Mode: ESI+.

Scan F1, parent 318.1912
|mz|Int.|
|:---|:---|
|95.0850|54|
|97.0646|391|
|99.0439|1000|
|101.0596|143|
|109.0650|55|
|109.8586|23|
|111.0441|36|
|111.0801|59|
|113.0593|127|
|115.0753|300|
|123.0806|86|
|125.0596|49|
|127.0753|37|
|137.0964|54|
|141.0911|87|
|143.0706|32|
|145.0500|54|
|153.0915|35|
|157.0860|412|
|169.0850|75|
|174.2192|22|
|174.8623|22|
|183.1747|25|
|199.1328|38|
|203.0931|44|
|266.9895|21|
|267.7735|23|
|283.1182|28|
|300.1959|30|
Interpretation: Low-mass fragments fit 157.0860 C8H13O3+, 99.0439 C5H7O2+, 97.0646 C6H9O+. It comes off at 17.7 min.

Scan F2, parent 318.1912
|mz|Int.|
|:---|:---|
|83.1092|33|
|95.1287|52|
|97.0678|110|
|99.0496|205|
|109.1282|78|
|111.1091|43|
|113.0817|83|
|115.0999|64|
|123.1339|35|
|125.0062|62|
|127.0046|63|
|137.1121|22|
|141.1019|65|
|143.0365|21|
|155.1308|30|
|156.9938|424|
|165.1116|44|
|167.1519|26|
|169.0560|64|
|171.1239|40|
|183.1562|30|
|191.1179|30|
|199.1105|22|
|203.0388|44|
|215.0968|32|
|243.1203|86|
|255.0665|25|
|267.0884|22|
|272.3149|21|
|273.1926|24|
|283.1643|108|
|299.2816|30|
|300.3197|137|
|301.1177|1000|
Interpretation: Low-mass fragments fit 141.1019 C7H13N2O+, 113.0817 C4H9N4+. It comes off at 17.7 min.

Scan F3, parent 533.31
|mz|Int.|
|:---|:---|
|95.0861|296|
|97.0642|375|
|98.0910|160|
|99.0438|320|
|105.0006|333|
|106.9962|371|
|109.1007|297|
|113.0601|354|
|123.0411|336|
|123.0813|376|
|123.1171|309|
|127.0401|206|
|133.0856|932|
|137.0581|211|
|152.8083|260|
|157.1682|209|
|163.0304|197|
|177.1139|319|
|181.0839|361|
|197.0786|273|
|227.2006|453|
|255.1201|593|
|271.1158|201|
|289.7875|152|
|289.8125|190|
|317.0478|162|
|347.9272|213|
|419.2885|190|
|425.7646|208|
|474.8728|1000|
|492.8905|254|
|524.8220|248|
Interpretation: Low-mass fragments fit 133.0856 C6H13O3+, 113.0601 C6H9O2+, 99.0438 C5H7O2+. It comes off at 17.7 min.

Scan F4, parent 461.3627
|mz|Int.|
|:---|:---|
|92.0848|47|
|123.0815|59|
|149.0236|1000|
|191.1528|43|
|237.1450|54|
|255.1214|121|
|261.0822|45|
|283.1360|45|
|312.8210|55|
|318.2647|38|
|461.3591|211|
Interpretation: No annotation. It comes off at 17.8 min.

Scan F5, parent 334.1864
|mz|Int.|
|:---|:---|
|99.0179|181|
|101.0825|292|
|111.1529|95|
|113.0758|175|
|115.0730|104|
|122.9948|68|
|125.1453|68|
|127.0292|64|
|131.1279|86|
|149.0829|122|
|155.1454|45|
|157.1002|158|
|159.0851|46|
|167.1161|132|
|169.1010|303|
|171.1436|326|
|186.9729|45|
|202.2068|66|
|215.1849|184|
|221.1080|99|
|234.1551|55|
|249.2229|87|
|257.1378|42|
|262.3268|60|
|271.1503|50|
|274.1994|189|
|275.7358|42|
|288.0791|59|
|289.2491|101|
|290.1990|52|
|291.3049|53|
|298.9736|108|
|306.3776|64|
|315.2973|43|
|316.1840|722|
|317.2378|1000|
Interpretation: Low-mass fragments fit 101.0825 C3H9N4+. It comes off at 17.9 min.

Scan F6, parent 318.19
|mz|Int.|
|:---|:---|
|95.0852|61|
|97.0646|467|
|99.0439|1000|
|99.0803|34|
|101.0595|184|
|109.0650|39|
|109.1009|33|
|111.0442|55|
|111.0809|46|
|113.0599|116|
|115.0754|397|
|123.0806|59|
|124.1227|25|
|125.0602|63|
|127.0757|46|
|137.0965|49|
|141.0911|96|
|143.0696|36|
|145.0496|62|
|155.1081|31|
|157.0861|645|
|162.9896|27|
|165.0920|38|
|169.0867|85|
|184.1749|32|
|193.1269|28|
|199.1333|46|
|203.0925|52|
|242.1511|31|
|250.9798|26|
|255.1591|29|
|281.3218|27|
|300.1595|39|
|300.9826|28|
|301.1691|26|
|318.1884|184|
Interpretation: Low-mass fragments fit 157.0861 C8H13O3+, 99.0439 C5H7O2+, 97.0646 C6H9O+. It comes off at 17.9 min.

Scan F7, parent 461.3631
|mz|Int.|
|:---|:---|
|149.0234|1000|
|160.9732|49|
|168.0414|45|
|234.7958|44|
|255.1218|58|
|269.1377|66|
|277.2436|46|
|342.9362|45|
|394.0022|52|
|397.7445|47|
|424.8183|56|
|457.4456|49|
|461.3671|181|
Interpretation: Not annotated. It comes off at 18.0 min.

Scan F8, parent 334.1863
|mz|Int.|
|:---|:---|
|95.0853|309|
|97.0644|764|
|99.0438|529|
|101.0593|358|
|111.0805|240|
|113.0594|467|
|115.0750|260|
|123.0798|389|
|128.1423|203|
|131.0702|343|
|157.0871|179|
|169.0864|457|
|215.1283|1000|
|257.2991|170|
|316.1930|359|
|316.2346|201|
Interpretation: Low-mass fragments fit 113.0594 C6H9O2+, 99.0438 C5H7O2+, 97.0644 C6H9O+. It comes off at 18.0 min.

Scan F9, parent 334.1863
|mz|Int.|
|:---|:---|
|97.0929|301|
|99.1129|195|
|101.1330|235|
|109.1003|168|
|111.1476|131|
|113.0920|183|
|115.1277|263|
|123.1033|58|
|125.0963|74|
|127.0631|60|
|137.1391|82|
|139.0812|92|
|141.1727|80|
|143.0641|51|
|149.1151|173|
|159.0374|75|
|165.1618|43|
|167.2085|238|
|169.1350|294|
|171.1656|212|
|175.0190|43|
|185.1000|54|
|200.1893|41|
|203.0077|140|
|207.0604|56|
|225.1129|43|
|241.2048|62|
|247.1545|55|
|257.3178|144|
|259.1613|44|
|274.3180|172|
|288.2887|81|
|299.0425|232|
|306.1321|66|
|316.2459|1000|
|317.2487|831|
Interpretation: Low-mass fragments fit 125.0963 C8H13O+, 101.1330 C7H17+. It comes off at 18.0 min.

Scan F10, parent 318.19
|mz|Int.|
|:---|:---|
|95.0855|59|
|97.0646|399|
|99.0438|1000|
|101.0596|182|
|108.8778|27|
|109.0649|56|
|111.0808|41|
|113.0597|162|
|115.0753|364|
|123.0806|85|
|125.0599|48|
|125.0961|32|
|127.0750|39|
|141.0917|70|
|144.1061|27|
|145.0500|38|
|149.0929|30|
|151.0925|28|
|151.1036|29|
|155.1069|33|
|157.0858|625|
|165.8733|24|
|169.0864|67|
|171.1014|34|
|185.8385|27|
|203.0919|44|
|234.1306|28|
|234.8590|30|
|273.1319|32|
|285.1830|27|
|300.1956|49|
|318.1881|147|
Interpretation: Low-mass fragments fit 157.0858 C8H13O3+, 99.0438 C5H7O2+, 97.0646 C6H9O+. It comes off at 18.1 min.

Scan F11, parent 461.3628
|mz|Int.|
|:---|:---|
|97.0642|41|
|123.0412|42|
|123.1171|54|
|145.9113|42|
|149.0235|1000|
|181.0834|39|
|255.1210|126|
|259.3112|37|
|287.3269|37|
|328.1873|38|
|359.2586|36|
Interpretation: Low-mass fragments fit 123.1171 C9H15+. It comes off at 18.2 min.

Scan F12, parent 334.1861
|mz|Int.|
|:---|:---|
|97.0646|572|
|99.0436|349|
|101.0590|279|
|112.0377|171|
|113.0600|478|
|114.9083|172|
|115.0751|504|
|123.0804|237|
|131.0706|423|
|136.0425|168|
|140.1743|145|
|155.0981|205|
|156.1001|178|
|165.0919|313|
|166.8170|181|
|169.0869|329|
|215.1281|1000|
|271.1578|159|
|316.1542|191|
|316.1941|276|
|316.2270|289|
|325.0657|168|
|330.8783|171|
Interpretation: Low-mass fragments fit 115.0751 C6H11O2+, 113.0600 C6H9O2+, 97.0646 C6H9O+. It comes off at 18.2 min.

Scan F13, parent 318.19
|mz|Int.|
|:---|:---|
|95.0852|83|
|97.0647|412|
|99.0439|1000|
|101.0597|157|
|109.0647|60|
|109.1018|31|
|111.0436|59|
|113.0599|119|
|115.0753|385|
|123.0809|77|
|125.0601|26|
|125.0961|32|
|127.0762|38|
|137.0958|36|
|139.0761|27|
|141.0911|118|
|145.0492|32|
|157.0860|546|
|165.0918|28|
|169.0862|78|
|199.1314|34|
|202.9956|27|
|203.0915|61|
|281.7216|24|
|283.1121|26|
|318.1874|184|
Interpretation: Low-mass fragments fit 157.0860 C8H13O3+, 99.0439 C5H7O2+, 97.0647 C6H9O+. It comes off at 18.3 min.

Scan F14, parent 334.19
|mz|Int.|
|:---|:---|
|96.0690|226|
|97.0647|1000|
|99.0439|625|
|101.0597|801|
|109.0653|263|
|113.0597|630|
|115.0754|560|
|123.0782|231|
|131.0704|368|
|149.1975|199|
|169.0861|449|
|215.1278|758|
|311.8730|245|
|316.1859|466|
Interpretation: Low-mass fragments fit 113.0597 C6H9O2+, 101.0597 C5H9O2+, 97.0647 C6H9O+. It comes off at 18.5 min.

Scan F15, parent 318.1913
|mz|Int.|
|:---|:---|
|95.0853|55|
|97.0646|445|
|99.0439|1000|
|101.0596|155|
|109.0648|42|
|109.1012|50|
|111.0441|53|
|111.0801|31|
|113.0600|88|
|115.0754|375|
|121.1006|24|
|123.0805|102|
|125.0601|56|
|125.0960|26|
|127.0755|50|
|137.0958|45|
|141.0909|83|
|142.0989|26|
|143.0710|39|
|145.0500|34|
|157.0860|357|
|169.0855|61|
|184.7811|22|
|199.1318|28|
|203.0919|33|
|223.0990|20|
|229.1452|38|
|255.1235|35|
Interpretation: Low-mass fragments fit 115.0754 C6H11O2+, 99.0439 C5H7O2+, 97.0646 C6H9O+. It comes off at 18.5 min.

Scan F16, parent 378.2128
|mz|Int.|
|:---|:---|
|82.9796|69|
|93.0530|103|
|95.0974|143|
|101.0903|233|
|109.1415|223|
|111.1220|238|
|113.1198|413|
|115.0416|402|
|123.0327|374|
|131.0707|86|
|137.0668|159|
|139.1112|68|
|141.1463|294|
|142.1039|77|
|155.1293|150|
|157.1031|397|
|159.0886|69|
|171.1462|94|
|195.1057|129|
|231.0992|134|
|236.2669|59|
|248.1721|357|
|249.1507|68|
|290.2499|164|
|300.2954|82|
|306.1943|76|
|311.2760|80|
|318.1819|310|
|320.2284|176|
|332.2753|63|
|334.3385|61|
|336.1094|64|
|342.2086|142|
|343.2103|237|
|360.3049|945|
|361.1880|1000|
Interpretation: Low-mass fragments fit 155.1293 C7H15N4+, 131.0707 C6H11O3+. It comes off at 18.6 min.

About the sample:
MS platform: LTQ Velos ETD
Run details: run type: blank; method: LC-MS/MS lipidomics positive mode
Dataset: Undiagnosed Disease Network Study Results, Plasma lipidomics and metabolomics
